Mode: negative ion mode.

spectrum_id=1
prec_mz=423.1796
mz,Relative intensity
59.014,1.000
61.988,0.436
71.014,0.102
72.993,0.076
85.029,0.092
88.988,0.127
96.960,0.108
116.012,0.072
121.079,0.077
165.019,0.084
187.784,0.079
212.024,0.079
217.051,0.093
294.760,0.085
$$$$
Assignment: Small ions: 85.029 C4H5O2-, 72.993 C2HO3-, 71.014 C3H3O2-, 59.014 C2H3O2-. Ranked ion formulas (unconfirmed): C17H31N2O8S- (79% of fragment height). Collision energy 27.5.

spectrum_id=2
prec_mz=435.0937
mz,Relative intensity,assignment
65.003,0.191,C4HO-
83.014,0.089,C4H3O2-
107.014,0.337,
123.045,0.099,C7H7O2-
124.017,0.075,
125.024,0.226,C6H5O3-
133.030,0.055,C8H5O2-
135.045,0.022,
149.024,0.051,C8H5O3-
150.032,0.298,C8H6O3-•
151.004,1.000,
151.040,0.275,C8H7O3-
152.012,0.209,C7H4O4-•
175.040,0.056,C10H7O3-
178.999,0.134,
199.041,0.020,
285.041,0.523,C15H9O6-
303.051,0.122,C15H11O7-
435.094,0.118,C20H19O11- (precursor)
$$$$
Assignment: [M-H]- of C20H20O11; a weak lead is Taxifolin 3-arabinoside, O=C1c2c(O)cc(O)cc2OC(c2ccc(O)c(O)c2)C1OC1OC(CO)C(O)C1O or something close to it. Likely class: Flavonoids. Collision energy 27.5.
Ranked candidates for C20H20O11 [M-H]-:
  taxifolin 3-O-xylopyranoside, O=C1c2c(O)cc(O)cc2OC(c2ccc(O)c(O)c2)C1OC1OCC(O)C(O)C1O, p=13%
  Taxifolin 3-arabinoside, O=C1c2c(O)cc(O)cc2OC(c2ccc(O)c(O)c2)C1OC1OC(CO)C(O)C1O, p=10%
  none of these, p=77%

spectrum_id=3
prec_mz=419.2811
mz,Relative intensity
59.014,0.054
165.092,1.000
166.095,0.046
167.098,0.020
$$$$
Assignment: Ranked ion formulas (unconfirmed): C25H39O5- (72% of fragment height). The first would be C25H40O5 as [M-H]-. Assuming C25H39O5-: fragment formulas: 165.092 C10H13O2-, 59.014 C2H3O2-. Collision energy 27.5.

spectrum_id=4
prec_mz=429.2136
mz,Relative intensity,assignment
59.014,1.000,C2H3O2-
71.014,0.045,C3H3O2-
89.025,0.033,
101.025,0.030,
113.025,0.021,
223.170,0.022,
249.150,0.023,
267.159,0.029,
369.192,0.021,
429.213,0.109,C21H33O9- (precursor)
$$$$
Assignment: C21H33O9-; most likely C21H34O9 as [M-H]-. No structure assigned. Collision energy 27.5.

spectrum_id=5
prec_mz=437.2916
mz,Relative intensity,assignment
59.014,0.111,C2H3O2-
167.108,1.000,C10H15O2-
168.111,0.027,
185.081,0.021,
$$$$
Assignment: Ion formula probably C25H41O6-. Collision energy 27.5.

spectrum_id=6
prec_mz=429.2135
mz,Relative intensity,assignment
59.014,1.000,C2H3O2-
61.988,0.029,
71.014,0.118,C3H3O2-
85.030,0.028,
89.024,0.144,C3H5O3-
101.024,0.048,C4H5O3-
113.024,0.033,
119.035,0.049,C4H7O4-
137.097,0.022,
161.133,0.024,
179.057,0.032,
205.123,0.026,
$$$$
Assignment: C21H33O9-; most likely C21H34O9 as [M-H]-. No structure assigned. Collision energy 27.5.

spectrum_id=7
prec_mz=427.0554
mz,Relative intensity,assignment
96.960,1.000,HO4S-
122.037,0.024,
$$$$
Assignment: C14H19O13S-; most likely C14H20O13S as [M-H]-. No structure assigned. Collision energy 27.5.

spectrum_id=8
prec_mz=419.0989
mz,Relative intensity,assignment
59.014,0.247,C2H3O2-
63.024,0.065,C5H3-
65.003,0.109,C4HO-
71.014,0.064,C3H3O2-
83.014,0.092,C4H3O2-
89.024,0.060,C3H5O3-
107.014,0.165,
124.017,0.154,C6H4O3-•
125.025,0.096,C6H5O3-
134.037,0.059,
139.004,0.033,
151.004,0.530,
152.012,1.000,C7H4O4-•
169.014,0.107,C7H5O5-
178.999,0.696,
180.006,0.051,
197.119,0.059,
259.061,0.079,C14H11O5-
269.046,0.447,C15H9O5-
286.049,0.066,
287.056,0.046,C15H11O6-
419.099,0.553,C20H19O10- (precursor)
$$$$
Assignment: [M-H]- of C20H20O10; a weak lead is Tetrahydoxy-flavanone pentoside, O=C1c2c(O)cc(O)cc2OC(c2ccc(O)cc2)C1OC1OCC(O)C(O)C1O or something close to it. Likely class: Flavonoids. Collision energy 27.5.

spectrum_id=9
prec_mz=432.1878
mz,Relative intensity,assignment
59.014,0.712,C2H3O2-
60.017,0.065,
61.988,1.000,
71.014,0.030,
89.024,0.032,
268.038,0.131,
269.042,0.344,
270.049,0.067,
$$$$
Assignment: Ion formula probably C19H30NO10-. Collision energy 27.5.

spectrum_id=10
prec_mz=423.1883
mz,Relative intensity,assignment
59.014,1.000,C2H3O2-
71.014,0.249,C3H3O2-
84.951,0.031,
85.029,0.059,C4H5O2-
89.024,0.256,C3H5O3-
96.960,0.032,
101.024,0.176,C4H5O3-
113.024,0.106,C5H5O3-
119.035,0.094,C4H7O4-
139.113,0.053,C9H15O-
181.051,0.041,C9H9O4-
181.124,0.047,C11H17O2-
183.103,0.037,
201.114,0.064,C10H17O4-
225.114,0.034,
243.124,0.188,C12H19O5-
271.061,0.083,
286.084,0.048,
301.108,0.043,
363.166,0.064,C16H27O9-
405.176,0.032,
423.188,0.981,C18H31O11- (precursor)
$$$$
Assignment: Ion formula probably C18H31O11-. Collision energy 27.5.

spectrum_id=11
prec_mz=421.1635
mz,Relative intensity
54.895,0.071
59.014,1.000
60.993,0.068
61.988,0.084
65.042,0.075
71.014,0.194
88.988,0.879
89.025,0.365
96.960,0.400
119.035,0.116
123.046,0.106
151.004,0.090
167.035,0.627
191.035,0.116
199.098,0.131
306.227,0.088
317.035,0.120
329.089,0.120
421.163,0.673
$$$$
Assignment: Small ions: 123.046 C7H7O2-, 89.025 C3H5O3-, 71.014 C3H3O2-, 59.014 C2H3O2-. Collision energy 27.5.

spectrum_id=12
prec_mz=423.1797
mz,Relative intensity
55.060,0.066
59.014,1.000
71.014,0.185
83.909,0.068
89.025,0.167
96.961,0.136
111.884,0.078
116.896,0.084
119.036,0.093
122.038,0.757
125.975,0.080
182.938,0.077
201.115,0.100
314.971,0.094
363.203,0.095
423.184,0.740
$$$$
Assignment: Ranked ion formulas (unconfirmed): C18H32O9P- (56% of fragment height). Assuming C18H32O9P-: assigned ions: 119.036 C4H7O4-, 89.025 C3H5O3-, 71.014 C3H3O2-, 59.014 C2H3O2-. Collision energy 27.5.

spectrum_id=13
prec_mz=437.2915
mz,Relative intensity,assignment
57.035,0.054,C3H5O-
59.014,0.550,C2H3O2-
73.030,0.046,C3H5O2-
83.050,0.044,C5H7O-
94.043,0.042,
95.050,0.049,C6H7O-
97.066,0.066,C6H9O-
111.082,0.024,
123.082,0.065,C8H11O-
135.082,0.024,
137.097,0.376,C9H13O-
139.113,1.000,C9H15O-
157.123,0.095,C9H17O2-
167.108,0.053,C10H15O2-
169.124,0.062,C10H17O2-
201.114,0.494,C10H17O4-
203.144,0.052,C14H19O-
205.160,0.176,C14H21O-
207.140,0.067,C13H19O2-
223.170,0.044,C14H23O2-
249.150,0.024,
437.292,0.279,C25H41O6- (precursor)
$$$$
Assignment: Ion formula probably C25H41O6-. Collision energy 27.5.

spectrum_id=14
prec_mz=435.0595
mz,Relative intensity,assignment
93.035,0.022,
96.960,1.000,HO4S-
191.056,0.132,C7H11O6-
337.094,0.031,
$$$$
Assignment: Ion formula probably C16H19O12S-. Collision energy 27.5.

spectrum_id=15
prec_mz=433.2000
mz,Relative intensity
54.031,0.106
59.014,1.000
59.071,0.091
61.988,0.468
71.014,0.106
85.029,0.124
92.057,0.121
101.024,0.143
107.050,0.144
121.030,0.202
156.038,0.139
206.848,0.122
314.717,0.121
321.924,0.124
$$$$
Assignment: Small ions: 107.050 C7H7O-, 85.029 C4H5O2-, 71.014 C3H3O2-, 59.014 C2H3O2-. Collision energy 27.5.

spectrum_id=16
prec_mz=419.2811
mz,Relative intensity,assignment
57.035,0.142,C3H5O-
59.014,0.092,C2H3O2-
69.035,0.173,C4H5O-
71.050,0.229,C4H7O-
83.051,0.033,
85.066,0.084,C5H9O-
97.066,0.147,C6H9O-
99.082,0.138,C6H11O-
125.097,0.033,
137.097,0.088,C9H13O-
139.113,0.102,C9H15O-
141.093,0.032,
149.097,0.060,C10H13O-
151.113,0.091,C10H15O-
167.108,0.037,
169.124,0.522,C10H17O2-
183.103,0.034,
184.887,0.069,
189.165,1.000,C14H21-
205.159,0.096,C14H21O-
251.165,0.292,C15H23O3-
419.282,0.334,C25H39O5- (precursor)
$$$$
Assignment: C25H39O5-; most likely C25H40O5 as [M-H]-. No structure assigned. Collision energy 27.5.

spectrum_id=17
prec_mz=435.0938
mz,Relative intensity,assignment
65.003,0.208,C4HO-
83.014,0.103,C4H3O2-
107.014,0.331,
123.045,0.130,C7H7O2-
124.016,0.048,
125.024,0.245,C6H5O3-
133.029,0.064,C8H5O2-
135.045,0.036,
149.025,0.031,
150.032,0.279,C8H6O3-•
151.004,1.000,
151.040,0.266,C8H7O3-
152.012,0.213,C7H4O4-•
175.040,0.048,C10H7O3-
177.019,0.046,C9H5O4-
178.999,0.134,
199.040,0.043,C12H7O3-
283.082,0.029,
285.041,0.533,C15H9O6-
303.051,0.132,C15H11O7-
309.062,0.027,
435.094,0.117,C20H19O11- (precursor)
$$$$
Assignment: [M-H]- of C20H20O11; a weak lead is Taxifolin 3-arabinoside, O=C1c2c(O)cc(O)cc2OC(c2ccc(O)c(O)c2)C1OC1OC(CO)C(O)C1O or something close to it. Collision energy 27.5.
Ranked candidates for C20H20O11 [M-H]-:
  taxifolin 3-O-xylopyranoside, O=C1c2c(O)cc(O)cc2OC(c2ccc(O)c(O)c2)C1OC1OCC(O)C(O)C1O, p=13%
  Taxifolin 3-arabinoside, O=C1c2c(O)cc(O)cc2OC(c2ccc(O)c(O)c2)C1OC1OC(CO)C(O)C1O, p=10%
  none of these, p=77%

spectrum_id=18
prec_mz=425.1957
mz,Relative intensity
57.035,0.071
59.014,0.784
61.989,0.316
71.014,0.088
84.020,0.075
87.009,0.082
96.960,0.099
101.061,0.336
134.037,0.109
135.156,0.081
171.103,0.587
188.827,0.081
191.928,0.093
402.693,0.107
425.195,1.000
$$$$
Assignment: Small ions: 171.103 C9H15O3-, 101.061 C5H9O2-, 87.009 C3H3O3-, 71.014 C3H3O2-, 59.014 C2H3O2-, 57.035 C3H5O-. Ranked ion formulas (unconfirmed): C17H33N2O8S- (74% of fragment height). Collision energy 27.5.

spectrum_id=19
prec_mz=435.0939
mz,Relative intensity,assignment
59.014,0.060,C2H3O2-
63.024,0.021,
65.003,0.200,C4HO-
83.014,0.127,C4H3O2-
92.108,0.025,
107.014,0.296,
123.045,0.128,C7H7O2-
124.017,0.065,
125.025,0.216,C6H5O3-
133.029,0.027,
135.045,0.027,
150.032,0.271,C8H6O3-•
151.004,1.000,
151.040,0.247,C8H7O3-
152.012,0.188,C7H4O4-•
175.040,0.028,
177.019,0.027,
178.999,0.108,
223.062,0.025,
285.041,0.556,C15H9O6-
303.051,0.103,C15H11O7-
435.091,0.108,C20H19O11- (precursor)
$$$$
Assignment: [M-H]- of C20H20O11; a weak lead is Taxifolin 3-arabinoside, O=C1c2c(O)cc(O)cc2OC(c2ccc(O)c(O)c2)C1OC1OC(CO)C(O)C1O or something close to it. Likely class: Flavonoids. Collision energy 27.5.
Ranked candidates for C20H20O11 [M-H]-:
  taxifolin 3-O-xylopyranoside, O=C1c2c(O)cc(O)cc2OC(c2ccc(O)c(O)c2)C1OC1OCC(O)C(O)C1O, p=13%
  Taxifolin 3-arabinoside, O=C1c2c(O)cc(O)cc2OC(c2ccc(O)c(O)c2)C1OC1OC(CO)C(O)C1O, p=10%
  none of these, p=77%

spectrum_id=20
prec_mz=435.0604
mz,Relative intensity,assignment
59.014,0.030,
71.014,0.024,
96.960,1.000,HO4S-
149.025,0.065,C8H5O3-
150.032,0.104,C8H6O3-•
164.048,0.038,
165.056,0.147,C9H9O3-
195.066,0.046,C10H11O4-
327.109,0.038,
$$$$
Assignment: Ion formula probably C16H19O12S-. Collision energy 27.5.

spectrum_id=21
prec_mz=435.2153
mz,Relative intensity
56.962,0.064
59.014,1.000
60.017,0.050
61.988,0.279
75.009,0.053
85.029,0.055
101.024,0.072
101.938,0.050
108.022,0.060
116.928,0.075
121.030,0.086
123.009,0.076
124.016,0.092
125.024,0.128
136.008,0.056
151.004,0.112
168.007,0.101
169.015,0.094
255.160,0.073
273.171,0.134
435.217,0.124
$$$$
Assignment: Small ions: 125.024 C6H5O3-, 101.024 C4H5O3-, 85.029 C4H5O2-, 75.009 C2H3O3-, 59.014 C2H3O2-. Collision energy 27.5.

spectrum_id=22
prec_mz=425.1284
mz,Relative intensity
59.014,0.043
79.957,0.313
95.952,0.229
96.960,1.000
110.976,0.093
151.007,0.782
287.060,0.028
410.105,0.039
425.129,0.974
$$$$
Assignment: Ranked ion formulas (unconfirmed): C21H21N4O4S- (97% of fragment height). Collision energy 27.5.

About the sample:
Species named by the depositors: Illicium henryi
Acquired on: Q Exactive
Project: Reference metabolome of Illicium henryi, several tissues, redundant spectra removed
